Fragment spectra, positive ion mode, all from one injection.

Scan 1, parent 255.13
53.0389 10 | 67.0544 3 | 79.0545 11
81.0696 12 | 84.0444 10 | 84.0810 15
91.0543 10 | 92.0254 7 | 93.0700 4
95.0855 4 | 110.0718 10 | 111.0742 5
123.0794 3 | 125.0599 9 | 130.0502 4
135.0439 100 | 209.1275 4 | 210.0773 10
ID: Fragments with one fitting formula: 84.0810 C5H10N+, 84.0444 C4H6NO+, 81.0696 C6H9+, 53.0389 C4H5+. Eluted at 4.6 min.

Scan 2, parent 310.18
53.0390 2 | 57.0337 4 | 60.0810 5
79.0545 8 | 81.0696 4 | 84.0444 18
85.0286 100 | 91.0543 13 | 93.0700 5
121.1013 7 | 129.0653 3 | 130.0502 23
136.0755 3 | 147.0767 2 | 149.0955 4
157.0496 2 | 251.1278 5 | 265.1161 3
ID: Fragments with one fitting formula: 121.1013 C9H13+, 91.0543 C7H7+, 85.0286 C4H5O2+, 84.0444 C4H6NO+, 79.0545 C6H7+, 60.0810 C3H10N+. Often a marker: 85.0286 (the acylcarnitine marker), 84.0444 (glutamate or glutamine fragment); isomers are possible. Eluted at 4.6 min.

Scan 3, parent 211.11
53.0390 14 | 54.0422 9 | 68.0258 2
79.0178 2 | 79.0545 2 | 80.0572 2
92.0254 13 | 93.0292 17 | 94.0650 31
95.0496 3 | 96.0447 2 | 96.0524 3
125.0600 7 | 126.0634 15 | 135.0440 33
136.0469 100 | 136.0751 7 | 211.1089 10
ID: Fragments with one fitting formula: 125.0600 C7H9O2+, 53.0390 C4H5+. Eluted at 4.6 min.

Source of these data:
Species: Homo sapiens
MS platform: Q Exactive
Clinical group: resistant hypertension patients
Smoking: NonSmoker
Method: pHILIC, Q Exactive, positive mode MS/MS
Extract: chloroform/methanol/water (1:3:1)
Material: urine
Project: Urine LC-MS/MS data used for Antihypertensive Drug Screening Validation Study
